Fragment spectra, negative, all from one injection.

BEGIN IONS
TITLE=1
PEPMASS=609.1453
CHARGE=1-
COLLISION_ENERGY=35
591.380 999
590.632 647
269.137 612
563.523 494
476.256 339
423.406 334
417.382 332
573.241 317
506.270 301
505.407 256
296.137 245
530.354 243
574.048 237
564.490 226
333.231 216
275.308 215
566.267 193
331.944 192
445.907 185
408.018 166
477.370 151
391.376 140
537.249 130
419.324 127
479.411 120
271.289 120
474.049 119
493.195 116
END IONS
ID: Ion formula probably C27H29O16-. This scan alone may not settle the call. Much of the strong signal is not assigned to this ion. It comes off at 54.4 min.

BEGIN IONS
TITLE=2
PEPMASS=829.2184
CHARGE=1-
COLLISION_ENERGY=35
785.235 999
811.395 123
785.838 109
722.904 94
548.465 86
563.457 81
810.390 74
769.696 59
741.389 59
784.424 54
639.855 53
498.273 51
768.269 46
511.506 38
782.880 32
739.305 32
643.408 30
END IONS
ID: Ion formula probably C39H41O20-. It comes off at 55.3 min.

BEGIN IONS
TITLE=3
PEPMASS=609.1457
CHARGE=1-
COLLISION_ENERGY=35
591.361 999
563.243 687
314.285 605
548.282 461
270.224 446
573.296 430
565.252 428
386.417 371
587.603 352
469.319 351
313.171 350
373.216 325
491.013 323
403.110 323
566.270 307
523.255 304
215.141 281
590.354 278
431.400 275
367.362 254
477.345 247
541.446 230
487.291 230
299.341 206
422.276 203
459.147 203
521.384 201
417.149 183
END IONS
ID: Ion formula C27H29O16-; adduct and structure open. Much of the strong signal is not assigned to this ion. It comes off at 52.9 min.

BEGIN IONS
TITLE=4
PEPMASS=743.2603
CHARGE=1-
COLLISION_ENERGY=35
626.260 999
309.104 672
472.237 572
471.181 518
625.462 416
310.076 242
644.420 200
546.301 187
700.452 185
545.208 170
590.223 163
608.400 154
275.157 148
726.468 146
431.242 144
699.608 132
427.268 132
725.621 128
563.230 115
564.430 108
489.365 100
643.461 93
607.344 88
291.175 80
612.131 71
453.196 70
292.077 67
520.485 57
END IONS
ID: Tentative formulas, best first: C24H48N4O20P-, score 0.41. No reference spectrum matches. It comes off at 53.3 min.

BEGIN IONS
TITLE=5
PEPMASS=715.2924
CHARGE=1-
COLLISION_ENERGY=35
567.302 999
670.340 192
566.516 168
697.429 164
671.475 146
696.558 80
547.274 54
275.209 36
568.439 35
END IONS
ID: Tentative formulas, best first: C32H47N2O16-, score 0.10. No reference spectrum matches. It comes off at 52.4 min.

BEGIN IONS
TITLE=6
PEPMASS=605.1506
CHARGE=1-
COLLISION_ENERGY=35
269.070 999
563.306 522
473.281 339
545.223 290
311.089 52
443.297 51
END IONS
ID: Ion formula C28H29O15-; adduct and structure open. This scan alone may not settle the call. Much of the strong signal is not assigned to this ion. It comes off at 51.7 min.

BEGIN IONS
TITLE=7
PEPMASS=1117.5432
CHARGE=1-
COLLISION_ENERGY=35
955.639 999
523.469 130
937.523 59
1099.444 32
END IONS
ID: Ion formula probably C54H85O24-. Much of the strong signal is not assigned to this ion. It comes off at 53.7 min.

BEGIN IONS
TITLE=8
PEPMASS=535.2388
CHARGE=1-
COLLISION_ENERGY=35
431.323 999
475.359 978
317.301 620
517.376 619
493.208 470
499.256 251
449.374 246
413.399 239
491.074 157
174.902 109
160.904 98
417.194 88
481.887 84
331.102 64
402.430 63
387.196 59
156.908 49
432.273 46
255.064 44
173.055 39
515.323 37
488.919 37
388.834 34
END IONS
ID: Ion formula probably C24H39O13-. This scan alone may not settle the call. Much of the strong signal is not assigned to this ion. It comes off at 52.0 min.

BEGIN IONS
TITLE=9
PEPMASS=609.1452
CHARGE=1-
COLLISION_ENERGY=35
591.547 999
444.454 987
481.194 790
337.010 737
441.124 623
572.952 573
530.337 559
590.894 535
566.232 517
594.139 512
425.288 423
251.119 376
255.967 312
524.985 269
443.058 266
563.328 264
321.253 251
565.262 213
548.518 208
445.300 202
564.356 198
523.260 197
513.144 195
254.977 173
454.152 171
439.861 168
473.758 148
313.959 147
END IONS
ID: Ion formula probably C27H29O16-. This scan alone may not settle the call. Much of the strong signal is not assigned to this ion. It comes off at 54.4 min.

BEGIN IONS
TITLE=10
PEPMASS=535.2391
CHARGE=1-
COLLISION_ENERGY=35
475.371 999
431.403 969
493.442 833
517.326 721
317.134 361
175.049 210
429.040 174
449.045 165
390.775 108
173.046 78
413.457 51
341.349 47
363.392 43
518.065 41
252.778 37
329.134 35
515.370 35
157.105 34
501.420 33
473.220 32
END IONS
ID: Ion formula probably C24H39O13-. This scan alone may not settle the call. Much of the strong signal is not assigned to this ion. It comes off at 52.0 min.

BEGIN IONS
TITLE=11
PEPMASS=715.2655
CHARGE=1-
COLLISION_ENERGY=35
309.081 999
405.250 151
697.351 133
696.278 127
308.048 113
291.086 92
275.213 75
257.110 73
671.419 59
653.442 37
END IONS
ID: Tentative formulas, best first: C34H43N4O11S-, score 0.08. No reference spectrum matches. It comes off at 55.2 min.

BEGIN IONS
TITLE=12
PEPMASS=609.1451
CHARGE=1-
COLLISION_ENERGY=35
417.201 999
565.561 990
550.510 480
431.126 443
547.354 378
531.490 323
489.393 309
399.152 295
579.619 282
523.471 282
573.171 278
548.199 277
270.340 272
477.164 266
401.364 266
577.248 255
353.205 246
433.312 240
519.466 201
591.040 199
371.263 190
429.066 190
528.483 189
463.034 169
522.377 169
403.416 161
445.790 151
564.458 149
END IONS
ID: Ion formula C27H29O16-; adduct and structure open. This scan alone may not settle the call. Much of the strong signal is not assigned to this ion. It comes off at 53.0 min.

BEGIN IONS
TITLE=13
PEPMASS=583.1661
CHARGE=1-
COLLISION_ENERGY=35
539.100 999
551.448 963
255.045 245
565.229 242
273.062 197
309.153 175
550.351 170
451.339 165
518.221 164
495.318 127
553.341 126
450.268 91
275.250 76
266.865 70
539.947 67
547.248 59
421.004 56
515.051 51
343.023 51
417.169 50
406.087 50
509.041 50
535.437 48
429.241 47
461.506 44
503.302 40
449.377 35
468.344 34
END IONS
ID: Ion formula probably C26H31O15-. Much of the strong signal is not assigned to this ion. It comes off at 53.0 min.

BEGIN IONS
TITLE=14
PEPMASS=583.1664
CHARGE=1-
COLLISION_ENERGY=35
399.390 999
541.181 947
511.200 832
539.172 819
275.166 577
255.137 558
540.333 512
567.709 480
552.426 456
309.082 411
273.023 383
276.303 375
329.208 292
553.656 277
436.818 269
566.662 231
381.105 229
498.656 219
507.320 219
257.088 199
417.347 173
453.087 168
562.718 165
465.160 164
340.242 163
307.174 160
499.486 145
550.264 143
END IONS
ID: Ion formula probably C26H31O15-. Much of the strong signal is not assigned to this ion. It comes off at 53.5 min.

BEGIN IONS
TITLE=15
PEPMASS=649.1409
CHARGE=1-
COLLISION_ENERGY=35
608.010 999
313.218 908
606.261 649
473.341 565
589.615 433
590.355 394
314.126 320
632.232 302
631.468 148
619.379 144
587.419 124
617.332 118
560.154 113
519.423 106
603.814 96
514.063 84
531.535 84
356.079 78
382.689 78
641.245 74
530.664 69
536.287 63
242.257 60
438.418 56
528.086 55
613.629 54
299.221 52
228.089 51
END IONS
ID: Ion formula probably C29H29O17-. Much of the strong signal is not assigned to this ion. It comes off at 52.5 min.

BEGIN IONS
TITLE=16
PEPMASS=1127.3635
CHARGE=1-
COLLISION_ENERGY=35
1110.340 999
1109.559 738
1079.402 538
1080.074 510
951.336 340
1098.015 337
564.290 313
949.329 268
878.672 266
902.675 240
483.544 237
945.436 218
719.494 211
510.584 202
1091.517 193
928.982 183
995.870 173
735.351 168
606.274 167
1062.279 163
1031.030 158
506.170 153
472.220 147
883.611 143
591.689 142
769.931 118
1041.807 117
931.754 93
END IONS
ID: Mass differences fit NH3 to 1110.340, C6H8O6 to 951.336. No formula scored well. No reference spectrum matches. It comes off at 51.2 min.

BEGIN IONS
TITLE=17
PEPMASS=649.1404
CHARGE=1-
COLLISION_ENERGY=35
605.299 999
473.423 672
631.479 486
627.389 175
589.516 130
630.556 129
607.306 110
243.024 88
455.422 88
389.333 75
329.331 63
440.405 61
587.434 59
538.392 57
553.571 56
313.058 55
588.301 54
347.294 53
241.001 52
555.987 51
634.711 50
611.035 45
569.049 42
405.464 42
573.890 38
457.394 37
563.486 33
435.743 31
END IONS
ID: Ion formula probably C29H29O17-. Much of the strong signal is not assigned to this ion. It comes off at 51.5 min.

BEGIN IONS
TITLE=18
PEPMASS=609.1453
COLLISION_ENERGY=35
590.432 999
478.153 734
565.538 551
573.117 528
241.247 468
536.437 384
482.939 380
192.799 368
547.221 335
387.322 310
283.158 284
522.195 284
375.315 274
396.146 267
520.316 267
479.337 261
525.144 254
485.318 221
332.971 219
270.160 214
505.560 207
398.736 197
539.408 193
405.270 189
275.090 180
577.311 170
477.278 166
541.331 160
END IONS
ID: Ion formula probably C27H29O16-. Another ion of the same compound would help confirm this. Much of the strong signal is not assigned to this ion. It comes off at 55.1 min.

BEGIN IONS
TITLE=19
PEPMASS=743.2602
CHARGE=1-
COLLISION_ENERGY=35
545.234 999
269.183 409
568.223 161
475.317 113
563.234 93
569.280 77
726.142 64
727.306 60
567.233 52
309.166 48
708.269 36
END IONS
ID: Tentative formulas, best first: C35H43N4O12S-, score 0.10. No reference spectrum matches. It comes off at 55.1 min.

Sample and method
Listed for the study as a whole: Petroselinum crispum, blank sample
Acquired on: LTQ-FT (Thermo Fisher Scientific)
Sample metadata: organism: Petroselinum crispum; tissue: root; treatment: cultivation shelf grown, 15N labeled; cultivar: Paramount
Dataset: LC-MS analysis of parsley
Repository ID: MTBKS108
